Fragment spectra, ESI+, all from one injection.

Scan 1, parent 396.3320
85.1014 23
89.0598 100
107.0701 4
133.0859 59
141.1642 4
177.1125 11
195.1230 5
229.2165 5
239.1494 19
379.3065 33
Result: Tentatively 2-[2-[2-[2-(2-decoxyethoxy)ethoxy]ethoxy]ethoxy]ethanol, CCCCCCCCCCOCCOCCOCCOCCOCCO or a related isomer (C20H42O6, [M+NH4]+). Class: Organooxygen compounds. Estimated probability 0.51. Retention time: 10.4 min.
Ranked candidates for C20H42O6 [M+NH4]+: 2-[2-[2-[2-(2-decoxyethoxy)ethoxy]ethoxy]ethoxy]ethanol, CCCCCCCCCCOCCOCCOCCOCCOCCO (0.51) | CCCCC(C)CCCCOCCOCCOCCOCCOCCO (0.06) | CCCCCCC(C)CCOCCOCCOCCOCCOCCO (0.05) | CC(C)CCCCCCCOCCOCCOCCOCCOCCO (0.04) | CCCCCC(C)CCCOCCOCCOCCOCCOCCO (0.04) | none of these (0.30)
Peak assignments: 85.1014: C6H13+ | 89.0598: C4H9O2+ | 107.0701: C4H11O3+ | 133.0859: C6H13O3+ | 177.1125: C8H17O4+ | 195.1230: C8H19O5+ | 239.1494: C10H23O6+ | 379.3065: C20H43O6+ (loss of NH3)

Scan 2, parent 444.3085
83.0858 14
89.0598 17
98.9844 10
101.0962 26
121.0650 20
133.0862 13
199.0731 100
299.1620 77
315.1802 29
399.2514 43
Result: Best ion formula, uncertain: C20H47NO7P+. A better scan would help confirm this. Estimated probability 0.83. Retention time: 10.5 min.
Peak assignments: 83.0858: C6H11+ | 89.0598: C4H9O2+ | 98.9844: H4O4P+ | 101.0962: C6H13O+ | 121.0650: C8H9O+ | 133.0862: C6H13O3+ | 199.0731: C6H16O5P+ | 299.1620: C12H28O6P+ | 399.2514: C18H40O7P+ (loss of C2H7N)

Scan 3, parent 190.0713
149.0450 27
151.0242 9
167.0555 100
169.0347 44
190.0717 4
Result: Reads as siloxane background ion. Estimated probability 0.95. Retention time: 10.5 min.

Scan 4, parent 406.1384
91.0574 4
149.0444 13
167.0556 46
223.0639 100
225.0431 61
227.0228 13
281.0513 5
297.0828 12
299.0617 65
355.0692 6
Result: Reads as siloxane background ion. Estimated probability 0.95. Retention time: 10.5 min.

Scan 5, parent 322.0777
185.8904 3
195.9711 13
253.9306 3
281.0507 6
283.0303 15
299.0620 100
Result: Reads as siloxane background ion. Estimated probability 0.95. Retention time: 10.5 min.

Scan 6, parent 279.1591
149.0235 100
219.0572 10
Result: C16H23O4+; most likely C16H22O4 as [M+H]+. No structure assigned. Class: Benzene and substituted derivatives. Estimated probability 0.78. Retention time: 10.6 min.
Ranked candidates for C16H22O4 [M+H]+: Dibutyl phthalate, CCCCOC(=O)c1ccccc1C(=O)OCCCC (0.30) | Diisobutyl phthalate, CC(C)COC(=O)c1ccccc1C(=O)OCC(C)C (0.10) | MEHP, CCCCC(CC)COC(=O)c1ccccc1C(=O)O (0.04) | none of these (0.56)
Peak assignments: 149.0235: C8H5O3+

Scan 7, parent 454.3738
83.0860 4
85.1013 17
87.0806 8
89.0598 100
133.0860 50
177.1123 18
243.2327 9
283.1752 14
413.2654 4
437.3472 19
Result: Tentatively CCCCCCCCCCCOCCOCCOCCOCCOCCOCCO or a related isomer (C23H48O7, [M+NH4]+). Class: Organooxygen compounds. Estimated probability 0.66. Retention time: 10.7 min.
Ranked candidates for C23H48O7 [M+NH4]+: CCCCCCCCCCCOCCOCCOCCOCCOCCOCCO (0.66) | none of these (0.34)
Peak assignments: 85.1013: C6H13+ | 87.0806: C5H11O+ | 89.0598: C4H9O2+ | 133.0860: C6H13O3+ | 177.1123: C8H17O4+ | 243.2327: C15H31O2+ | 283.1752: C12H27O7+ | 437.3472: C23H49O7+ (loss of NH3)

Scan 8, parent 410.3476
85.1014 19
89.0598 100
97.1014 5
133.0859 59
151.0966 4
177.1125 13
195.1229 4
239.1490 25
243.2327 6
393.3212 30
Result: Tentatively 2-[2-[2-[2-(2-undecoxyethoxy)ethoxy]ethoxy]ethoxy]ethanol, CCCCCCCCCCCOCCOCCOCCOCCOCCO or a related isomer (C21H44O6, [M+NH4]+). Class: Organooxygen compounds. Estimated probability 0.66. Retention time: 10.7 min.
Ranked candidates for C21H44O6 [M+NH4]+: 2-[2-[2-[2-(2-undecoxyethoxy)ethoxy]ethoxy]ethoxy]ethanol, CCCCCCCCCCCOCCOCCOCCOCCOCCO (0.66) | CC(C)CCCCCCCCOCCOCCOCCOCCOCCO (0.05) | none of these (0.29)
Peak assignments: 85.1014: C6H13+ | 97.1014: C7H13+ | 151.0966: C6H15O4+ | 239.1490: C10H23O6+ | 393.3212: C21H45O6+ (loss of NH3)

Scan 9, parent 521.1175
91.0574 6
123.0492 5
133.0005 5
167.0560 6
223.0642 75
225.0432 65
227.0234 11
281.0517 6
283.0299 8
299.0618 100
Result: Reads as siloxane background ion. Estimated probability 0.95. Retention time: 10.7 min.

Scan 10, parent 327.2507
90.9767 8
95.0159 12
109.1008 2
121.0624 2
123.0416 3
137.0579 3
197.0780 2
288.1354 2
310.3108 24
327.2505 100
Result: The ion is C17H36NaO4+. This ion alone may not settle the call. Retention time: 10.7 min.

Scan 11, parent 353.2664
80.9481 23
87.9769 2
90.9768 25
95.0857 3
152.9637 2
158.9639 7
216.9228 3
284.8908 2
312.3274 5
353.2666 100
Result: Best ion formula, uncertain: C19H38NaO4+. A better scan would help confirm this. Retention time: 10.7 min.

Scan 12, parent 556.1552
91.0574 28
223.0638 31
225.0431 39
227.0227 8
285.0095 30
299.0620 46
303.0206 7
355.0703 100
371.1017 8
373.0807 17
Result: Reads as siloxane background ion. Estimated probability 0.95. Retention time: 10.7 min.

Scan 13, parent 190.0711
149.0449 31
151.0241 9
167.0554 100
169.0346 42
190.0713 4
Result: Reads as siloxane background ion. Estimated probability 0.95. Retention time: 10.9 min.

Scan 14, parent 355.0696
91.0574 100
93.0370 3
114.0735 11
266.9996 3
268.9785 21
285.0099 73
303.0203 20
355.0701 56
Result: Reads as siloxane background ion. Estimated probability 0.95. Retention time: 10.9 min.

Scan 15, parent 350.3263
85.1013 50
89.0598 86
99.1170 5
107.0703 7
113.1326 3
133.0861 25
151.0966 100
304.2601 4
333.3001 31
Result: Tentatively 2-[2-(2-tridecoxyethoxy)ethoxy]ethanol, CCCCCCCCCCCCCOCCOCCOCCO or a related isomer (C19H40O4, [M+NH4]+). Class: Organooxygen compounds. Estimated probability 0.57. Retention time: 10.9 min.
Ranked candidates for C19H40O4 [M+NH4]+: 2-[2-(2-tridecoxyethoxy)ethoxy]ethanol, CCCCCCCCCCCCCOCCOCCOCCO (0.57) | none of these (0.43)
Peak assignments: 85.1013: C6H13+ | 99.1170: C7H15+ | 107.0703: C4H11O3+ | 151.0966: C6H15O4+ | 333.3001: C19H41O4+ (loss of NH3)

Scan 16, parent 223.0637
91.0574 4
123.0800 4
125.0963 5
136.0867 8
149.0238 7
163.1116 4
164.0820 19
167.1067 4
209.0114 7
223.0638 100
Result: Formula: undetermined. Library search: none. Retention time: 10.9 min.

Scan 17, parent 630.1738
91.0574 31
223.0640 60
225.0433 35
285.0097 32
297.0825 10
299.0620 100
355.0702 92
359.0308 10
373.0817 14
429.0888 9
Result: Reads as siloxane background ion. Estimated probability 0.95. Retention time: 11.0 min.

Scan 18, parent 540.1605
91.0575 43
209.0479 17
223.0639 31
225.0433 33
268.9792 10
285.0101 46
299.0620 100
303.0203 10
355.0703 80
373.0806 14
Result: Reads as siloxane background ion. Estimated probability 0.95. Retention time: 11.1 min.

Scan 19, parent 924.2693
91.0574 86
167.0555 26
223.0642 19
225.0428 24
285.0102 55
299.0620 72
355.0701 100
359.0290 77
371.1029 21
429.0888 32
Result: Reads as siloxane background ion. Estimated probability 0.95. Retention time: 11.2 min.

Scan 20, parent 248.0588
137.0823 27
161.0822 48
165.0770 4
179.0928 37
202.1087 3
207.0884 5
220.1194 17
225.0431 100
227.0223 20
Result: Formula: undetermined. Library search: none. Retention time: 11.2 min.

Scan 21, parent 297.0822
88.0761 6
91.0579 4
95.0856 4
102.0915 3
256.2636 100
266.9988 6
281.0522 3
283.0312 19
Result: Reads as metal adduct ion. Estimated probability 0.76. Retention time: 11.2 min.

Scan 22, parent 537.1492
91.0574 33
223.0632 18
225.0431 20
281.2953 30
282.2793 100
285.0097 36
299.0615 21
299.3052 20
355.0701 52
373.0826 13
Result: Reads as siloxane background ion. Estimated probability 0.95. Retention time: 11.2 min.

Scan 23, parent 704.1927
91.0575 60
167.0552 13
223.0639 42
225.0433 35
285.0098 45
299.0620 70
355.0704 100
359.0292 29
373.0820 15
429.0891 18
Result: Reads as siloxane background ion. Estimated probability 0.95. Retention time: 11.3 min.

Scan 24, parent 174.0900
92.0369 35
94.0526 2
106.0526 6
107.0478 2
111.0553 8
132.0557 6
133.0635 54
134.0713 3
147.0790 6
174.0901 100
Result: Neutral losses: HCN to 147.0790. Formula: undetermined. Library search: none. Retention time: 11.3 min.

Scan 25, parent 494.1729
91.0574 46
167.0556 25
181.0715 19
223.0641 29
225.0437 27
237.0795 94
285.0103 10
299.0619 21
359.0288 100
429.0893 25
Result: Reads as siloxane background ion. Estimated probability 0.95. Retention time: 11.4 min.

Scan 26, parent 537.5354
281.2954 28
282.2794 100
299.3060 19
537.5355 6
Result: [M+H]+ of C34H68N2O2; probably N-[2-(hexadecanoylamino)ethyl]hexadecanamide, CCCCCCCCCCCCCCCC(=O)NCCNC(=O)CCCCCCCCCCCCCCC or a near isomer. Class: Fatty Acyls. Estimated probability 0.73. Retention time: 11.5 min.
Ranked candidates for C34H68N2O2 [M+H]+: N-[2-(hexadecanoylamino)ethyl]hexadecanamide, CCCCCCCCCCCCCCCC(=O)NCCNC(=O)CCCCCCCCCCCCCCC (0.73) | 2-hexyl-N-[2-(2-hexyldecanoylamino)ethyl]decanamide, CCCCCCCCC(CCCCCC)C(=O)NCCNC(=O)C(CCCCCC)CCCCCCCC (0.04) | none of these (0.23)
Peak assignments: 281.2954: C18H37N2+ | 282.2794: C18H36NO+ | 299.3060: C18H39N2O+ | 537.5355: precursor

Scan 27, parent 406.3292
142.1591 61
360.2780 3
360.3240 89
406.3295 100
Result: Best ion formula, uncertain: C23H45NNaO3+. Estimated probability 0.76. Retention time: 11.5 min.
Peak assignments: 142.1591: C9H20N+ | 360.3240: C22H43NNaO+ (loss of CH2O2) | 406.3295: precursor

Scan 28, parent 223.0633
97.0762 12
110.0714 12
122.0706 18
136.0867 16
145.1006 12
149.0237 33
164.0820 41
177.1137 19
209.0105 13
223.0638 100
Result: Formula: undetermined. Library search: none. Retention time: 11.5 min.

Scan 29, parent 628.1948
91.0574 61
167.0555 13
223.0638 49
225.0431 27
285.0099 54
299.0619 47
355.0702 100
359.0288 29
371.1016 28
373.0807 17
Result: Reads as siloxane background ion. Estimated probability 0.95. Retention time: 11.5 min.

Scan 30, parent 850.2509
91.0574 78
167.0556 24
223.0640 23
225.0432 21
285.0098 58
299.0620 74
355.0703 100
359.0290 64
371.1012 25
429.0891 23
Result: Reads as siloxane background ion. Estimated probability 0.95. Retention time: 11.6 min.

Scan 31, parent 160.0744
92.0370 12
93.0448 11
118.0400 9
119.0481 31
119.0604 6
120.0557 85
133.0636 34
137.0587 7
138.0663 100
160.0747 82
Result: Neutral losses: HCN to 133.0636. Formula: undetermined. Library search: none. Retention time: 11.6 min.

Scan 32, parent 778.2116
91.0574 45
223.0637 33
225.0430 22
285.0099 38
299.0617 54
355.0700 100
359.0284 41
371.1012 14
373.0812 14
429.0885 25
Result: Reads as siloxane background ion. Estimated probability 0.95. Retention time: 11.7 min.

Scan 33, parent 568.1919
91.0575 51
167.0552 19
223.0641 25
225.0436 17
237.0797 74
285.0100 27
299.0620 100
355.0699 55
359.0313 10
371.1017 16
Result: Reads as siloxane background ion. Estimated probability 0.95. Retention time: 11.8 min.

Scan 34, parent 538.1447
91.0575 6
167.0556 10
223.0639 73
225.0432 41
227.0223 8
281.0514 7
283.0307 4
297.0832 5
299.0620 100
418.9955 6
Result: Reads as siloxane background ion. Estimated probability 0.95. Retention time: 11.8 min.

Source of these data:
Mass spectrometer: Q Exactive
This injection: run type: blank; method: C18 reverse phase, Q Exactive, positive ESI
Project: Lab ETNP 2017 and 2018
